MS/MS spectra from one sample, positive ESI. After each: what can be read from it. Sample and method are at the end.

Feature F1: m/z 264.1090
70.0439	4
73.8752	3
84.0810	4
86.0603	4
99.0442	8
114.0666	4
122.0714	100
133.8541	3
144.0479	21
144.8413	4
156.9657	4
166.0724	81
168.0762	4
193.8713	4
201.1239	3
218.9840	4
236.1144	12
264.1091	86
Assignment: C11H14N5O3+; most likely C11H13N5O3 as [M+H]+. No structure assigned. A better scan would help confirm this. (p = 0.81). Retention time: 0.4 min.
Assigned peaks: 264.1091: precursor; 236.1144: C10H14N5O2+ (loss of CO); 166.0724: C6H8N5O+ (loss of C5H6O2); 122.0714: C6H8N3+ (loss of C5H6N2O3); 114.0666: C4H8N3O+ (loss of C7H6N2O2); 99.0442: C5H7O2+ (loss of C6H7N5O); 86.0603: C4H8NO+ (loss of C7H6N4O2); 84.0810: C5H10N+ (loss of C6H4N4O3)

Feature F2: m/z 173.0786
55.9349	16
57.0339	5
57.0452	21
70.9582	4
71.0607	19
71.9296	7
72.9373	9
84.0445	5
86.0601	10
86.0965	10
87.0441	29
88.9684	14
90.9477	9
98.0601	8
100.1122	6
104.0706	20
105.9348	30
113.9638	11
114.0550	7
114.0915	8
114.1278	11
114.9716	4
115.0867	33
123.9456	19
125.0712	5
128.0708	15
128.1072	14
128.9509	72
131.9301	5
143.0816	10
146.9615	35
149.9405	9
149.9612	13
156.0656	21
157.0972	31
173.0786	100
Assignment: Likely inorganic or metal-containing ion. A better scan would help confirm this. (p = 0.78). Retention time: 0.4 min.

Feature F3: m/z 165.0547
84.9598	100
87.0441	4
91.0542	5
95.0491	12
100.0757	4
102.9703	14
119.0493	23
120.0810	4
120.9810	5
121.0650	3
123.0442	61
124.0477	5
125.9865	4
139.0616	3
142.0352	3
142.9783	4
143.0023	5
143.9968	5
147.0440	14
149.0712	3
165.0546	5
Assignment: Composition C9H9O3+; not identified further. Retention time: 0.4 min.

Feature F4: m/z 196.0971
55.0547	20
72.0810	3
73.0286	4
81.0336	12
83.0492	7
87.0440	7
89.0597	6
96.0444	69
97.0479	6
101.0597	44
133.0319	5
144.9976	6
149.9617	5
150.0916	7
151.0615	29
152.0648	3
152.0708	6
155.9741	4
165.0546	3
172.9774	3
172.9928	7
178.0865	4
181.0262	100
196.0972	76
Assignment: C10H14NO3+; most likely C10H13NO3 as [M+H]+. No structure assigned. A better scan would help confirm this. (p = 0.70). Retention time: 0.4 min.
Assigned peaks: 196.0972: precursor; 178.0865: C10H12NO2+ (loss of H2O); 152.0708: C8H10NO2+ (loss of C2H4O); 150.0916: C9H12NO+ (loss of CH2O2); 101.0597: C5H9O2+ (loss of C5H5NO); 96.0444: C5H6NO+ (loss of C5H8O2); 89.0597: C4H9O2+ (loss of C6H5NO); 87.0440: C4H7O2+ (loss of C6H7NO); 83.0492: C5H7O+ (loss of C5H7NO2); 81.0336: C5H5O+ (loss of C5H9NO2); 73.0286: C3H5O2+ (loss of C7H9NO); 55.0547: C4H7+ (loss of C6H7NO3)

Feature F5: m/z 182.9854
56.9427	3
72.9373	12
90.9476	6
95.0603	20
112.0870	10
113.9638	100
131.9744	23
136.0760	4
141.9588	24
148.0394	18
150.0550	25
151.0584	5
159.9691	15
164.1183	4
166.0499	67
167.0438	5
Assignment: Likely iron adduct ion: FeC5H7N2O2+. (p = 0.70). Retention time: 0.4 min.

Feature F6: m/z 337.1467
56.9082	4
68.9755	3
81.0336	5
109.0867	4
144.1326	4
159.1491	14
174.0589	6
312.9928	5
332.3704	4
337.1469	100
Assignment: Best ion formula, uncertain: C12H26NaO9+. Another ion of the same compound would help confirm this. Retention time: 0.4 min.

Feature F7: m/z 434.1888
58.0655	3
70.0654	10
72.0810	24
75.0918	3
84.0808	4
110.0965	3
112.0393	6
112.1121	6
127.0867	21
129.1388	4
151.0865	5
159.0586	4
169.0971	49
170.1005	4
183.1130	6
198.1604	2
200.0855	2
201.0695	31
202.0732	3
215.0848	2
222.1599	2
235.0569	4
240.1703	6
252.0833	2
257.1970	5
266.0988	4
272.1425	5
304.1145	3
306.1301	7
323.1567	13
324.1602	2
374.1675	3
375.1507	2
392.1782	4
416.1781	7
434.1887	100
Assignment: C17H32N5O4S2+; most likely C17H31N5O4S2 as [M+H]+. No structure assigned. (p = 0.87). Retention time: 0.4 min.
Assigned peaks: 434.1887: precursor; 416.1781: C17H30N5O3S2+ (loss of H2O); 392.1782: C15H30N5O3S2+ (loss of C2H2O); 374.1675: C15H28N5O2S2+ (loss of C2H4O2); 323.1567: C12H27N4O2S2+ (loss of C5H5NO2); 306.1301: C12H24N3O2S2+ (loss of C5H8N2O2); 304.1145: C12H22N3O2S2+ (loss of C5H10N2O2); 272.1425: C12H22N3O2S+ (loss of C5H10N2O2S); 266.0988: C9H20N3O2S2+ (loss of C8H12N2O2); 257.1970: C12H25N4O2+ (loss of C5H7NO2S2); 252.0833: C8H18N3O2S2+ (loss of C9H14N2O2); 240.1703: C12H22N3O2+ (loss of C5H10N2O2S2); 200.0855: C8H14N3OS+; 198.1604: C10H20N3O+; 183.1130: C9H15N2O2+; 169.0971: C8H13N2O2+; 159.0586: C6H11N2OS+; 151.0865: C8H11N2O+; 129.1388: C7H17N2+; 127.0867: C6H11N2O+; 112.1121: C7H14N+; 112.0393: C5H6NO2+; 110.0965: C7H12N+; 84.0808: C5H10N+; 75.0918: C3H11N2+; 72.0810: C4H10N+; 70.0654: C4H8N+; 58.0655: C3H8N+

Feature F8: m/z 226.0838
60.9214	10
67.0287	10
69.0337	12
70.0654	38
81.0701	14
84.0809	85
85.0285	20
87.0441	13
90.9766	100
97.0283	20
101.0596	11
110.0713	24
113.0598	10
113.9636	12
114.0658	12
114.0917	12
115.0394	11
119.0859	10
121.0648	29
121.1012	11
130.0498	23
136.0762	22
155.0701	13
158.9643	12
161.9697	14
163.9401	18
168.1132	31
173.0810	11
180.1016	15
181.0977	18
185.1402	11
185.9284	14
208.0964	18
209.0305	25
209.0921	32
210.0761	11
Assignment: Best ion formula, uncertain: C9H17KNO3+. Another ion of the same compound would help confirm this. Retention time: 0.4 min.

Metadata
Organism: Homo sapiens
Mass spectrometer: Q Exactive
Study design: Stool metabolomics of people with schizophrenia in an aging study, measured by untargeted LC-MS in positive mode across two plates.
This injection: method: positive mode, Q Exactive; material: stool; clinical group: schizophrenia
Dataset: Schizophrenia and aging study
Keywords: Metabolomics, Stool, LC/MS
Repository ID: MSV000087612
